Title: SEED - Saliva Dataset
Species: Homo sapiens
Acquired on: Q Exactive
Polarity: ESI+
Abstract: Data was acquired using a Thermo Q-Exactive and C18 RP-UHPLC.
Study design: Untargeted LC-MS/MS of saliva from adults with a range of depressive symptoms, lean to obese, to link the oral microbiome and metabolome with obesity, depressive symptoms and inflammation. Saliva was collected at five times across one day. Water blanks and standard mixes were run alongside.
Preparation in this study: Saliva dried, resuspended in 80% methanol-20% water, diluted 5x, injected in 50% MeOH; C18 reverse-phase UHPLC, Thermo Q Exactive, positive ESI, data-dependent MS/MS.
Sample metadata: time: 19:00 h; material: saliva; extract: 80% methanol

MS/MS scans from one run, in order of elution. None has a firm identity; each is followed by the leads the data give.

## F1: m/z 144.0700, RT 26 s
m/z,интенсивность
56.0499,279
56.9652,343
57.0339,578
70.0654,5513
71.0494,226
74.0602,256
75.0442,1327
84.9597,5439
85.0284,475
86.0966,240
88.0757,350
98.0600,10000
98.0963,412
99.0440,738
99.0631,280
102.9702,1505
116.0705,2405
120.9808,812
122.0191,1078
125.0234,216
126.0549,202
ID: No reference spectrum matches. No formula scored well. Low-mass fragments fit 70.0654 C4H8N+.

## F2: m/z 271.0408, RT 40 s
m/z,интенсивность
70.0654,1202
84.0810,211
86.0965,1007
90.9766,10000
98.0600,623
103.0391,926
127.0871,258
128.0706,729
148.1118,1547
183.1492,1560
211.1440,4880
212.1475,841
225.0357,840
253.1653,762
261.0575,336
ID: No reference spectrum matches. No formula scored well. Losses from the precursor: C6H12O6 to 90.9766. Low-mass fragments fit 103.0391 C4H7O3+, 70.0654 C4H8N+.

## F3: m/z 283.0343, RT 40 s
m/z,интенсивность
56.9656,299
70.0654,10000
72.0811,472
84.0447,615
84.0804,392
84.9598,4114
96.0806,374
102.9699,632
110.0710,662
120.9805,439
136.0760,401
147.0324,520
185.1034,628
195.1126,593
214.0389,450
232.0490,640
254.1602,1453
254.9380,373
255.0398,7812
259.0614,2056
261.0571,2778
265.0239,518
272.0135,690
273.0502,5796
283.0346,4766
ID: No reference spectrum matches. No formula scored well. Losses from the precursor: CO to 255.0398. Low-mass fragments fit 84.0447 C4H6NO+, 70.0654 C4H8N+.

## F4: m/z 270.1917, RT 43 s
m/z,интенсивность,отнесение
70.0654,2396,C4H8N+
72.0811,345,
86.0969,264,
87.0440,1229,C4H7O2+
89.0596,2294,
90.9766,575,
98.0601,589,C5H8NO+
103.0389,5469,
121.0858,663,
127.0864,594,C6H11N2O+
131.0707,506,
133.0855,2610,
157.8583,337,
165.0406,302,
183.1494,2688,C10H19N2O+ (C2H5N3O lost)
202.0450,274,
207.1229,1075,
211.1439,9351,C11H19N2O2+ (CH5N3 lost)
235.1174,1150,
253.0700,386,
253.1270,895,
253.1659,1194,C12H21N4O2+ (NH3 lost)
270.1918,10000,precursor
ID: C12H24N5O2+; most likely C12H23N5O2 as [M+H]+. No structure assigned. Estimated probability 0.71.
Chance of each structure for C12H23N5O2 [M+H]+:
0.30 cyclo(L-Leu-Arg), CC(C)CC1NC(=O)C(CCCNC(=N)N)NC1=O
0.05 CCC(C)C1NC(=O)C(CCCNC(=N)N)NC1=O (in silico)
0.65 not listed

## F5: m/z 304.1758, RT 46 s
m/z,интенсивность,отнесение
60.0561,295,
66.0879,241,
70.0288,267,
70.0654,1153,C4H8N+
72.0809,485,C4H10N+
84.0809,352,C5H10N+
88.8666,275,
94.9774,325,
98.0606,775,C5H8NO+
116.0706,304,
145.0605,302,
200.1057,309,
217.1342,3218,C13H17N2O+ (C2H5N3O lost)
244.1444,364,C14H18N3O+ (CH4N2O lost)
245.1284,8755,C14H17N2O2+ (CH5N3 lost)
246.1309,509,
253.8800,1177,
287.1513,1074,C15H19N4O2+ (NH3 lost)
304.1759,10000,precursor
ID: Likely N=C(N)NCCCC1NC(=O)C(Cc2ccccc2)NC1=O or a close isomer (C15H21N5O2, [M+H]+). Class: Carboxylic acids and derivatives. Estimated probability 0.73.
Chance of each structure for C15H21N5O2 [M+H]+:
0.73 N=C(N)NCCCC1NC(=O)C(Cc2ccccc2)NC1=O
0.27 not listed

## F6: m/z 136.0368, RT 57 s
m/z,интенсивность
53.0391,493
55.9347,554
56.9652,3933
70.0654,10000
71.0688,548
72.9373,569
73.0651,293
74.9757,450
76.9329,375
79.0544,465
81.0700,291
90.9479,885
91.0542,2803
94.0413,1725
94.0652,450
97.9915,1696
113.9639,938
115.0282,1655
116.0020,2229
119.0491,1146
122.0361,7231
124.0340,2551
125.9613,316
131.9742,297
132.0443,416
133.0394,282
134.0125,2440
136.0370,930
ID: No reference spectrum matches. No formula scored well.

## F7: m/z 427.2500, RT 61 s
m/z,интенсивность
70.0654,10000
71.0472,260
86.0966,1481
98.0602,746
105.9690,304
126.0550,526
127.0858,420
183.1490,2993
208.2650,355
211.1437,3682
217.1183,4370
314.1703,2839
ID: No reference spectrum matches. No formula scored well. Low-mass fragments fit 126.0550 C6H8NO2+, 98.0602 C5H8NO+, 86.0966 C5H12N+, 70.0654 C4H8N+.

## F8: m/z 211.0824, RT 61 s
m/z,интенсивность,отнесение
70.0655,205,
83.0242,502,C3H3N2O+
87.0441,530,C4H7O2+
101.0596,248,
105.0336,677,
111.0187,1084,C4H3N2O2+
111.0918,542,C6H11N2+ (C2N2O3 lost)
124.0505,711,C5H6N3O+ (C3H5NO2 lost)
137.0588,314,
149.0601,1180,
151.0610,276,
155.0690,693,
179.0567,822,C7H7N4O2+ (CH4O lost)
180.0642,10000,C7H8N4O2+•
181.0721,1207,C7H9N4O2+ (CH2O lost)
182.0811,202,
193.1337,719,
211.0825,2585,precursor
ID: C8H11N4O3+; most likely C8H10N4O3 as [M+H]+. No structure assigned. Estimated probability 0.85.
Chance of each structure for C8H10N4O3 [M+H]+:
0.15 COn1c(=O)c2c(ncn2C)n(C)c1=O (in silico)
0.07 1-methoxy-3,8-dimethyl-7H-purine-2,6-dione, COn1c(=O)c2[nH]c(C)nc2n(C)c1=O
0.05 6-methoxy-1,4-dimethylpyrazolo[4,5-d]pyrimidine-5,7-dione, COn1c(=O)c2c(cnn2C)n(C)c1=O
0.73 not listed

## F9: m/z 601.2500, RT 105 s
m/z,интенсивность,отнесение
56.0644,491,
70.0288,1060,C3H4NO+
70.0655,953,C4H8N+
86.0965,10000,C5H12N+
103.1222,568,C5H15N2+
129.9358,549,
183.1124,671,C9H15N2O2+
245.0755,1100,C7H11N5O5+•
247.9063,615,
262.1037,909,C9H16N3O6+
378.1339,748,
ID: C24H37N6O12+; most likely C24H36N6O12 as [M+H]+. No structure assigned. Estimated probability 0.76.

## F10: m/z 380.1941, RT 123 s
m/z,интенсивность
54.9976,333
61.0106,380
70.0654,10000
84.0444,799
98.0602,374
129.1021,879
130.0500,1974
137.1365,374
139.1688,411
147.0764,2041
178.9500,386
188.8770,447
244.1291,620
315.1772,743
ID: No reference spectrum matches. No formula scored well. Low-mass fragments fit 147.0764 C5H11N2O3+, 130.0500 C5H8NO3+, 84.0444 C4H6NO+, 70.0654 C4H8N+.

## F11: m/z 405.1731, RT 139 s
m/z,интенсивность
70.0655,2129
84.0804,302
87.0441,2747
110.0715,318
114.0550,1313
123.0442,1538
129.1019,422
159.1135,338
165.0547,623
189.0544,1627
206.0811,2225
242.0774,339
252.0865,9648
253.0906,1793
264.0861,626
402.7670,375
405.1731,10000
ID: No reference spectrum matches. No formula scored well. Low-mass fragments fit 123.0442 C7H7O2+, 114.0550 C5H8NO2+, 87.0441 C4H7O2+, 70.0655 C4H8N+.

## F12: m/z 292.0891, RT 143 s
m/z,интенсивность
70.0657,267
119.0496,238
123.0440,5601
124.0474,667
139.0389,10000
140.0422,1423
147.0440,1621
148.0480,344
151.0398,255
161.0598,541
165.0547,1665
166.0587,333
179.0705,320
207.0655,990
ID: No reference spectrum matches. No formula scored well. Low-mass fragments fit 139.0389 C7H7O3+, 123.0440 C7H7O2+.

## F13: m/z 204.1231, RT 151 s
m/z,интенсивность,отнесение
55.9349,272,
60.0449,1219,C2H6NO+
84.0444,413,C4H6NO+
84.9598,1370,
86.0965,10000,C5H12N+
120.9811,258,
126.0548,898,C6H8NO2+ (C3H10O2 lost)
128.9506,1238,
132.1019,823,C6H14NO2+ (C3H4O2 lost)
132.9819,205,
138.0548,386,
139.9823,1087,
146.9614,1130,
158.1177,4958,C8H16NO2+ (CH2O2 lost)
162.0075,1099,
163.0023,878,
163.9407,977,
176.9722,415,
181.9508,277,
181.9924,210,
ID: Composition C9H18NO4+; not identified further. A better scan would help confirm this. Estimated probability 0.97.

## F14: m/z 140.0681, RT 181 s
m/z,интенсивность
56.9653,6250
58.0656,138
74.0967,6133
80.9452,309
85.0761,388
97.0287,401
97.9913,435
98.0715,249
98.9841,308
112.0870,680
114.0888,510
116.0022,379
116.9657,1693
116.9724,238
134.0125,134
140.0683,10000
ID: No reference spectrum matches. No formula scored well.

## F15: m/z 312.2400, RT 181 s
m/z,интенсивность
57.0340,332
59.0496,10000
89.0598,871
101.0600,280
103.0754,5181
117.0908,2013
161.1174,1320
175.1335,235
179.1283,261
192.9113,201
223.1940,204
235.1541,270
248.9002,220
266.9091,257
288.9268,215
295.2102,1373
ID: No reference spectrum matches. No formula scored well. Low-mass fragments fit 103.0754 C5H11O2+, 89.0598 C4H9O2+, 59.0496 C3H7O+.

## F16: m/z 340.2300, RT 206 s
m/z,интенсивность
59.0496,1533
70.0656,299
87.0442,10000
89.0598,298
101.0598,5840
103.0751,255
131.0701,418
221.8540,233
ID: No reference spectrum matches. Candidate ion formulas, none certain: C19H34NO2S+ (88% of fragment height). Top candidate: [M+H]+ of C19H33NO2S. If C19H34NO2S+: fragments: 101.0598 C5H9O2+, 87.0442 C4H7O2+, 59.0496 C3H7O+.

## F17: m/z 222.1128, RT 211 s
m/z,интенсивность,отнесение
52.0249,357,
59.0497,467,C3H7O+
67.0546,780,C5H7+
73.0651,656,C4H9O+
82.0653,3989,C5H8N+
94.0650,2932,C6H8N+
95.0493,786,C6H7O+
107.0229,401,
110.0600,4814,C6H8NO+
113.0596,1559,C6H9O2+
116.9481,379,
138.0550,10000,C7H8NO2+ (C5H8O lost)
148.1123,3672,C10H14N+ (C2H2O3 lost)
149.1596,381,
153.1828,429,
176.9807,892,
181.0721,1642,
194.1176,6064,C11H16NO2+ (CO lost)
199.9959,1545,
213.8573,410,
222.1134,487,precursor
ID: C12H16NO3+; most likely C12H15NO3 as [M+H]+. No structure assigned. Estimated probability 0.79.
Chance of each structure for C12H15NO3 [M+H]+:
0.42 CCC(C)C1C(=O)OCc2ccc(C=O)n21
0.03 Cc1ccc(C=O)n1C1C(=O)OC(C)C1C (in silico)
0.55 not listed

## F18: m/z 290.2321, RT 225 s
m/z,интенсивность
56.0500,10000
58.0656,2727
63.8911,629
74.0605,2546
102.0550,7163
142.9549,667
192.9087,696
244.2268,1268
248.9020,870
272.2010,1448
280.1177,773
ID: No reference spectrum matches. Candidate ion formulas, none certain: C15H32NO4+ (65% of fragment height). Top candidate: [M+H]+ of C15H31NO4. If C15H32NO4+: fragment formulas: 244.2268 C14H30NO2+, 102.0550 C4H8NO2+, 74.0605 C3H8NO+, 58.0656 C3H8N+, 56.0500 C3H6N+. Losses from the precursor: CH2O2 to 244.2268.

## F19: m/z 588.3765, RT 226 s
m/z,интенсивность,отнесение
69.9437,499,
70.0654,10000,C4H8N+
86.0964,9302,C5H12N+
89.0598,2834,
120.0807,1345,C8H10N+
183.1496,3132,C10H19N2O+
211.1445,3794,C11H19N2O2+
217.1341,4749,C13H17N2O+
227.1733,601,
245.1290,4128,C14H17N2O2+
303.8816,649,
324.2305,793,
358.2134,2491,C20H28N3O3+
406.8124,514,
445.8521,602,
471.3017,1138,
ID: Tentatively CCC(C)C(NC(=O)C1CCCN1C(=O)C(N)Cc1ccccc1)C(=O)NC(CC(C)C)C(=O)NC(C(=O)O)C(C)C or a related isomer (C31H49N5O6, [M+H]+). Class: Polypeptides. Estimated probability 0.53.
Chance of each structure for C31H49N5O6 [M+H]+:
0.30 CCC(C)C(NC(=O)C(NC(=O)C1CCCN1C(=O)C(N)Cc1ccccc1)C(C)CC)C(=O)NC(C(=O)O)C(C)C
0.08 CCC(C)C(NC(=O)C1CCCN1C(=O)C(N)Cc1ccccc1)C(=O)NC(CC(C)C)C(=O)NC(C(=O)O)C(C)C
0.62 not listed
